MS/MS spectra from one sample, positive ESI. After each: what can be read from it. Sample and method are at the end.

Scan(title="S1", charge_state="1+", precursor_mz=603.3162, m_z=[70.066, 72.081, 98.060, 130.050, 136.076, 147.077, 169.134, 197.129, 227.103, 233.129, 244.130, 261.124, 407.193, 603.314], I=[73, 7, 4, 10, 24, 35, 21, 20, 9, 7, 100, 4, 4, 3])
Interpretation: [M+H]+ of C29H42N6O8; probably CC(C)C(N)C(=O)N1CCCC1C(=O)NC(Cc1ccc(O)cc1)C(=O)N1CCCC1C(=O)NC(CCC(N)=O)C(=O)O or a near isomer. Likely class: Polypeptides. Elutes at 181 s.
Peak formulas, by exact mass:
- m/z 603.314 C29H43N6O8+ precursor
- m/z 407.193 C19H27N4O6+
- m/z 261.124 C14H17N2O3+
- m/z 244.130 C10H18N3O4+
- m/z 233.129 C13H17N2O2+
- m/z 197.129 C10H17N2O2+
- m/z 169.134 C9H17N2O+
- m/z 147.077 C5H11N2O3+
- m/z 136.076 C8H10NO+
- m/z 130.050 C5H8NO3+
- m/z 72.081 C4H10N+
- m/z 70.066 C4H8N+
Candidates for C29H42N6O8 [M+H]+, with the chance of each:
- CC(C)C(N)C(=O)N1CCCC1C(=O)NC(Cc1ccc(O)cc1)C(=O)N1CCCC1C(=O)NC(CCC(N)=O)C(=O)O (79%)
- other (21%)

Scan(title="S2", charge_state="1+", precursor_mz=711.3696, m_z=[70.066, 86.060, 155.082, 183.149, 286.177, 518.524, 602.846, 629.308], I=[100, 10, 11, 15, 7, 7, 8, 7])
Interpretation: Likely formula C31H50N8O11 ([M+H]+, ion C31H51N8O11+). Likely class: Polypeptides. This scan alone may not settle the call. Elutes at 183 s.
Peak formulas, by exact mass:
- m/z 183.149 C10H19N2O+
- m/z 155.082 C7H11N2O2+
- m/z 86.060 C4H8NO+
- m/z 70.066 C4H8N+

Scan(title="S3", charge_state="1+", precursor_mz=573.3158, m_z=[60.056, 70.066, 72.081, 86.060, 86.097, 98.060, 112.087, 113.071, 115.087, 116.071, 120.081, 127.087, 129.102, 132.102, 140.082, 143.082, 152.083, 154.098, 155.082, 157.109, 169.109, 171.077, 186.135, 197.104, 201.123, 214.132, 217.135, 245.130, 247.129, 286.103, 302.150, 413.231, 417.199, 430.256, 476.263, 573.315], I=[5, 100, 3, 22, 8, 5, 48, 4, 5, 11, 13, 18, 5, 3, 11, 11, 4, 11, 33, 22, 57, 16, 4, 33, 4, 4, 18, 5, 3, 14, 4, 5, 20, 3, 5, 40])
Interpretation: Tentatively NC(N)=NCCCC(N)C(=O)NCC(=O)N1CCCC1C(=O)NC(Cc1ccccc1)C(=O)N1CCCC1C(=O)O or a related isomer (C27H40N8O6, [M+H]+). Elutes at 184 s.
Peak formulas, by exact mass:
- m/z 573.315 C27H41N8O6+ precursor
- m/z 476.263 C22H34N7O5+ loss of C5H7NO
- m/z 417.199 C18H25N8O4+
- m/z 286.103 C11H16N3O6+
- m/z 217.135 C13H17N2O+
- m/z 197.104 C8H13N4O2+
- m/z 171.077 C7H11N2O3+
- m/z 169.109 C7H13N4O+
- m/z 157.109 C6H13N4O+
- m/z 155.082 C7H11N2O2+
- m/z 154.098 C7H12N3O+
- m/z 152.083 C7H10N3O+
- m/z 143.082 C6H11N2O2+
- m/z 140.082 C6H10N3O+
- m/z 129.102 C6H13N2O+
- m/z 127.087 C6H11N2O+
- m/z 120.081 C8H10N+
- m/z 116.071 C5H10NO2+
- m/z 115.087 C5H11N2O+
- m/z 113.071 C5H9N2O+
- m/z 112.087 C5H10N3+
- m/z 98.060 C5H8NO+
- m/z 86.097 C5H12N+
- m/z 86.060 C4H8NO+
- m/z 70.066 C4H8N+
Candidates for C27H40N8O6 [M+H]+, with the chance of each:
- NC(N)=NCCCC(N)C(=O)NCC(=O)N1CCCC1C(=O)NC(Cc1ccccc1)C(=O)N1CCCC1C(=O)O (42%)
- other (58%)

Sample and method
Sample origin: Bacteroides thetaiotaomicron
Mass spectrometer: Q Exactive
Preparation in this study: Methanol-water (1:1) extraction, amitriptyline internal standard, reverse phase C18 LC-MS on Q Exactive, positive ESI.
Sample metadata: extract: methanol-water (1:1); strain: VPI-5482; setting: anaerobic; medium: diluted BHI; time: 0 h; treatment: phloretin; method: C18 reverse phase, positive ESI, Q Exactive; dose: 20 uL; material: culture supernatant
Title: Bacteroides thetaiotaomicron
Keywords: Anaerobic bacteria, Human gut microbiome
